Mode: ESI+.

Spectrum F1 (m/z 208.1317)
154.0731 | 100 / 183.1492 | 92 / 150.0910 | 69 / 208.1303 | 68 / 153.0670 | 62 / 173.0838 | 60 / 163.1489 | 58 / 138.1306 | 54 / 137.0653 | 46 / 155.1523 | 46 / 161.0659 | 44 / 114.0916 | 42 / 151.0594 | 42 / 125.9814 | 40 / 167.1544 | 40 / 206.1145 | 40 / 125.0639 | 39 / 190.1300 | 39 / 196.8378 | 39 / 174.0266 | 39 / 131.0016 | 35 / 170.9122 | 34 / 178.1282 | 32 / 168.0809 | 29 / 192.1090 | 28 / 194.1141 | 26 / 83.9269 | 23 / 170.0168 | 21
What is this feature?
No annotation. Elutes at 3.3 min.

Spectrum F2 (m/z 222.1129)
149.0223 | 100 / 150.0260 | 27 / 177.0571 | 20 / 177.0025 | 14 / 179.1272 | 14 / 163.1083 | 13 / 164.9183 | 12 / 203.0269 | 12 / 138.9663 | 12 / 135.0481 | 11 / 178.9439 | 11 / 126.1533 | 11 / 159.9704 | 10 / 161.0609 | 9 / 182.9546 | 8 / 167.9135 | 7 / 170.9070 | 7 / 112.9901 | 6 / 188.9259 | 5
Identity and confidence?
Best ion formula, uncertain: C12H16NO3+. Much of the strong signal is not assigned to this ion. Elutes at 7.6 min.

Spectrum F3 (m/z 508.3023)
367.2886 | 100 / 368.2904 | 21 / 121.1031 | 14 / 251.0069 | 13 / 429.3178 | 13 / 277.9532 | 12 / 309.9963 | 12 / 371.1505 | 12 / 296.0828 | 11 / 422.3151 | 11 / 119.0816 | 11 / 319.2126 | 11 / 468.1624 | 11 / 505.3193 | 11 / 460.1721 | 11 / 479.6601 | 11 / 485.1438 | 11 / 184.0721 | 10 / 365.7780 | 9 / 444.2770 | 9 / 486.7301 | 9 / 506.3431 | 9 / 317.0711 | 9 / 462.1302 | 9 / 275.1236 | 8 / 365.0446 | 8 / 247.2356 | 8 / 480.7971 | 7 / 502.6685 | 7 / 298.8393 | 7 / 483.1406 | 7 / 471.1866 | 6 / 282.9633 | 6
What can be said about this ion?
Best ion formula, uncertain: C24H47NO8P+. A better scan would help confirm this. Much of the strong signal is not assigned to this ion. Elutes at 9.8 min.

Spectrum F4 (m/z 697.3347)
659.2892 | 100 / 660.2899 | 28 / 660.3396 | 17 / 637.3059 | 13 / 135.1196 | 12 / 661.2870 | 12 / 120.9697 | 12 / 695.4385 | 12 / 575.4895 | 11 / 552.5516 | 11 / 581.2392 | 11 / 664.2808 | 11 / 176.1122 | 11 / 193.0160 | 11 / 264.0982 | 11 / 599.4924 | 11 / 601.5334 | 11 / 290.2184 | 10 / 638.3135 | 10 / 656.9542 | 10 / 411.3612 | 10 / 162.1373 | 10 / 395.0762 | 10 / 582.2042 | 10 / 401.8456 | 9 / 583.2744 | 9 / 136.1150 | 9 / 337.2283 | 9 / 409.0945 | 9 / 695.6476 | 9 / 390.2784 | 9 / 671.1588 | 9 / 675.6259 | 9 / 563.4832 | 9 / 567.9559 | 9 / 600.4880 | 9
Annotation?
Neutral losses: C2H4O2 to 637.3059. Elutes at 12.4 min.

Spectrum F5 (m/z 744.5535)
184.0711 | 100 <C5H15NO4P+> / 603.5358 | 33 <C39H71O4+> / 605.5494 | 18 <C39H73O4+> / 133.1030 | 14 / 299.0597 | 13 / 449.9386 | 13 / 215.9581 | 12 / 436.3101 | 12 / 213.1338 | 12 / 516.5747 | 12 / 605.6011 | 11 / 133.0847 | 11 / 185.0766 | 11 / 254.1471 | 11 / 439.2215 | 11 / 728.4068 | 10 / 279.2604 | 10 / 343.0133 | 10 / 527.0914 | 10 / 578.7130 | 10 / 149.0456 | 10 <C5H9O5+> / 124.1186 | 10 / 306.2834 | 10 / 351.1197 | 10 / 325.0852 | 9 / 601.5092 | 9 / 740.5640 | 9 / 151.1547 | 9 / 184.9360 | 9 / 311.2855 | 9 / 326.2834 | 9 <C23H36N+> / 261.1731 | 9 / 281.0438 | 9 / 601.5530 | 9 / 692.4445 | 9 / 715.0455 | 9
Identity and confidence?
Best ion formula, uncertain: C41H79NO8P+. (p = 0.57). Elutes at 12.8 min.

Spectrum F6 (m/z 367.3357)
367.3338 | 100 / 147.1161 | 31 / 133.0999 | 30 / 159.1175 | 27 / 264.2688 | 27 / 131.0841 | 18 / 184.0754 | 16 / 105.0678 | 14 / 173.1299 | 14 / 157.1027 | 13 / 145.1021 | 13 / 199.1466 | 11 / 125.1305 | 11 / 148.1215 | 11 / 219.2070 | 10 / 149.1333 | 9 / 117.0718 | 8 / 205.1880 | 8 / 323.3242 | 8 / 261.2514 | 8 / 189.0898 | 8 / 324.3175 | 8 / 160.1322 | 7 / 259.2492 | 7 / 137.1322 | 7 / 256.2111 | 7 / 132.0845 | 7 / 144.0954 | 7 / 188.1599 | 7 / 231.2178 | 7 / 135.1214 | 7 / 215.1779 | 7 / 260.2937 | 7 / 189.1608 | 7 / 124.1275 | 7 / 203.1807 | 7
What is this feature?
Fragments with one fitting formula: 149.1333 C11H17+, 125.1305 C9H17+. Tentative formulas, best first: C22H43N2O2+ 0.13. Elutes at 12.8 min.

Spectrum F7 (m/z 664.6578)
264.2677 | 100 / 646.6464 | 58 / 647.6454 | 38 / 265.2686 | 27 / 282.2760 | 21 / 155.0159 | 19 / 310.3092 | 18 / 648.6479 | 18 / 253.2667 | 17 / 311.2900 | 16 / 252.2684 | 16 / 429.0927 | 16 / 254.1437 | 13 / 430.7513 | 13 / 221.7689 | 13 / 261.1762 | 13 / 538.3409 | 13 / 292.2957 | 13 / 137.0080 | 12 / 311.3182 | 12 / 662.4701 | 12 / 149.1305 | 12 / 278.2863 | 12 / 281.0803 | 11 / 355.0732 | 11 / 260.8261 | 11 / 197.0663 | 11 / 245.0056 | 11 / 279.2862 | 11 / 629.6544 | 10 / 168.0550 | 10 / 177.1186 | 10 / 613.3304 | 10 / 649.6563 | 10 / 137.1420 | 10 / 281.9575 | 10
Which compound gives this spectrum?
Probably Cer 43:1;O2, C43H85NO3, as [M+H]+. Much of the strong signal is not assigned to this ion. Elutes at 13.0 min.

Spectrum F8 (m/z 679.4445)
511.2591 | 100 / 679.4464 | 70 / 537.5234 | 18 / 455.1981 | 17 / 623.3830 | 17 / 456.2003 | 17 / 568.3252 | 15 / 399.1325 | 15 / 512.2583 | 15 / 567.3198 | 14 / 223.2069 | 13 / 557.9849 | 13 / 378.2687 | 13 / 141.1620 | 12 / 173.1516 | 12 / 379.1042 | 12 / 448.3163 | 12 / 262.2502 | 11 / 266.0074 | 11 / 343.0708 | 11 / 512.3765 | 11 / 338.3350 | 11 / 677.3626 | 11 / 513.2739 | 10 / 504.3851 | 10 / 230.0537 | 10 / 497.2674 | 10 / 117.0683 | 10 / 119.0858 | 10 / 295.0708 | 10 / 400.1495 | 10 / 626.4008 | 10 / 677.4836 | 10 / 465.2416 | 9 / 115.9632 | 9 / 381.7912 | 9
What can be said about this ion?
Neutral losses: C4H8 to 623.3830. Fragments with one fitting formula: 141.1620 C10H21+. Elutes at 13.5 min.

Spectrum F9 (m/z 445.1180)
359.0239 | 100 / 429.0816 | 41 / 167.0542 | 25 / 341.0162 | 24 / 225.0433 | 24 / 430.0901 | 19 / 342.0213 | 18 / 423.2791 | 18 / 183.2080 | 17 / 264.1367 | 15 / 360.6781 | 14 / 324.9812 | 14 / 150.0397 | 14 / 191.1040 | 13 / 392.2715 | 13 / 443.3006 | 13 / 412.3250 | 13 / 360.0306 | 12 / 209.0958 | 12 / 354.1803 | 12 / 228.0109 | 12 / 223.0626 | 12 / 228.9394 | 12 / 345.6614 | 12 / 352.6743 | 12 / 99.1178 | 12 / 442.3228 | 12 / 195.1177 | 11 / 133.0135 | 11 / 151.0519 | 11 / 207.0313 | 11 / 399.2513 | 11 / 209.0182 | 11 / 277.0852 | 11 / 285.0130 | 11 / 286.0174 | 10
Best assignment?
Fragments with one fitting formula: 99.1178 C7H15+. Elutes at 13.6 min.

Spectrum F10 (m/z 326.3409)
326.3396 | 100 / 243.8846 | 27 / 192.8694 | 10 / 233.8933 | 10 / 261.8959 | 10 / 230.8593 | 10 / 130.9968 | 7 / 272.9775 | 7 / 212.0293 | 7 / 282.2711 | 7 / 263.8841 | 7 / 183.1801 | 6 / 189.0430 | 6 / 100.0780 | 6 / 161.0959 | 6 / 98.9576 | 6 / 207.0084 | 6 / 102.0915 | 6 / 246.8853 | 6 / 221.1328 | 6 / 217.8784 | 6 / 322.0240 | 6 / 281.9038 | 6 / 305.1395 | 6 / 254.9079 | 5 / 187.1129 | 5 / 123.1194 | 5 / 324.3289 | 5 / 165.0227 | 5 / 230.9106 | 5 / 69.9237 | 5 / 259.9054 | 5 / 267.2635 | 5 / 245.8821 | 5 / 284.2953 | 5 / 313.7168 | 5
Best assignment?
Neutral losses: C3H9N to 267.2635. Elutes at 13.6 min.

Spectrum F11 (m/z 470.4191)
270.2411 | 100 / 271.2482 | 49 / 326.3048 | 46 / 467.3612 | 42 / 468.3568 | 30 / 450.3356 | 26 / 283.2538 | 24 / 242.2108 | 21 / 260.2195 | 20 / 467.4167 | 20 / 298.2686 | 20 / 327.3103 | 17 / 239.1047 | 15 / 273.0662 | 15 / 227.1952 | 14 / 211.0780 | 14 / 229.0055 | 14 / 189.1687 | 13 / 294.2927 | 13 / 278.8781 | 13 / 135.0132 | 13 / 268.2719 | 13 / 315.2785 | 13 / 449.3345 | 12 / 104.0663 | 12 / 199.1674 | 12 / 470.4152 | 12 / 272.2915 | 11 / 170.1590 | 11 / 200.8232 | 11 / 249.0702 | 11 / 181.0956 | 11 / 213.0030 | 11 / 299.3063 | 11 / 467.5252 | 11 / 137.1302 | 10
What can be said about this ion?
Tentative formulas, best first: C28H56NO4+ 0.72. Top candidate: [M+H]+ of C28H55NO4. Under C28H56NO4+: fragment formulas: 326.3048 C20H40NO2+, 272.2915 C17H38NO+, 270.2411 C16H32NO2+, 260.2195 C14H30NO3+, 242.2108 C14H28NO2+, 199.1674 C12H23O2+. Elutes at 13.6 min.

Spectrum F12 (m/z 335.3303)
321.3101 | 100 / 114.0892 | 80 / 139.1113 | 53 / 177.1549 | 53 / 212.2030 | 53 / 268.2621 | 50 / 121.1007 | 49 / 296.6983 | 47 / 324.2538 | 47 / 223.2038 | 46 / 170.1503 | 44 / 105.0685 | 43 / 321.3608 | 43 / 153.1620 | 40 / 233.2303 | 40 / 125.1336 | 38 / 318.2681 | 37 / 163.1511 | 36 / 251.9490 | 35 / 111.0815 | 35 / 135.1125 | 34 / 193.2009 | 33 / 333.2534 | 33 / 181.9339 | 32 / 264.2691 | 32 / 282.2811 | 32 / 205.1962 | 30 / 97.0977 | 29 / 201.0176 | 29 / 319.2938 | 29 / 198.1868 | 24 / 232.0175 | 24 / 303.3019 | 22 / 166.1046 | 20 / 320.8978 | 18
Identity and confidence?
Neutral losses: CH4O to 303.3019. Fragments with one fitting formula: 153.1620 C11H21+, 125.1336 C9H17+. Elutes at 13.7 min.

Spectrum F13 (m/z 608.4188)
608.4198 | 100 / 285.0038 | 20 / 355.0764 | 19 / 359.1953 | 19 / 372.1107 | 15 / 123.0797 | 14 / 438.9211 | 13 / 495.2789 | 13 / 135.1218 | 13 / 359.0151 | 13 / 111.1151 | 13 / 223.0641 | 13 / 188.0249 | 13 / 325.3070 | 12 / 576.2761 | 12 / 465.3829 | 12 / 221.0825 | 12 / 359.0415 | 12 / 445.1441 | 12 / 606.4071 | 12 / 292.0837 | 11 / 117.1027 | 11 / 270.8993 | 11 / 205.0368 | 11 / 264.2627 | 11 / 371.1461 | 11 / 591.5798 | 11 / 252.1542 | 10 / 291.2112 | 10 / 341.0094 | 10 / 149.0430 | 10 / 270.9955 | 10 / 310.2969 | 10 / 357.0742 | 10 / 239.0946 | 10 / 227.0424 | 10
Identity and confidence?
Best ion formula, uncertain: C36H60NNaO3P+. Another ion of the same compound would help confirm this. Elutes at 13.7 min.

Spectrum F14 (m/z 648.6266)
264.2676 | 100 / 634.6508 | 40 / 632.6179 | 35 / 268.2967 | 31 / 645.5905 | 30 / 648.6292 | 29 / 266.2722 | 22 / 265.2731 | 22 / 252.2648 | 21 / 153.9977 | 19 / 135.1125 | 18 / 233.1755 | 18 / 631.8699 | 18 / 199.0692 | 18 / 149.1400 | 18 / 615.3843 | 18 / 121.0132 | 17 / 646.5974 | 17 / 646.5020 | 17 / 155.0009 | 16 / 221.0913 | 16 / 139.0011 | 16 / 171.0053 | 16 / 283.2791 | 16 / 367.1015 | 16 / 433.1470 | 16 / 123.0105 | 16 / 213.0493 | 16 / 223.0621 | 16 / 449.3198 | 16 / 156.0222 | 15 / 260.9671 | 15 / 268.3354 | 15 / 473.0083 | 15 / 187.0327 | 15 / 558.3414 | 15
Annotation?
Best ion formula, uncertain: C42H82NO3+. A better scan would help confirm this. Much of the strong signal is not assigned to this ion. Elutes at 14.1 min.

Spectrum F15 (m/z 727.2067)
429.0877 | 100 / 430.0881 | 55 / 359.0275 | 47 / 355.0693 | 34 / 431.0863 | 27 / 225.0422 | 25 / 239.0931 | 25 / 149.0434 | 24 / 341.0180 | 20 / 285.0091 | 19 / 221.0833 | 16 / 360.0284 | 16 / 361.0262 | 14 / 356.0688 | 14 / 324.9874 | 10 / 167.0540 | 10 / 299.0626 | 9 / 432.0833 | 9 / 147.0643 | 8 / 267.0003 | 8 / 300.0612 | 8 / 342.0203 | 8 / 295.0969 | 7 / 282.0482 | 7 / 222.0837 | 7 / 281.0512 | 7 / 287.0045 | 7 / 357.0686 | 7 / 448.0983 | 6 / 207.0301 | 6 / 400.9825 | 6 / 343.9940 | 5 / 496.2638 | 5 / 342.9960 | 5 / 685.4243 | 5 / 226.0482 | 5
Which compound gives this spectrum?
Reads as siloxane background ion. (p = 0.95). Elutes at 14.2 min.

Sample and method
Source given for the study: mixed oral bacterial isolates
MS platform: maXis
Medium: SHI medium with sucrose
Material: biofilm extract
Study: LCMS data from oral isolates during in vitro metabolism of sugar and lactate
Tags: oral bacteria
Accession: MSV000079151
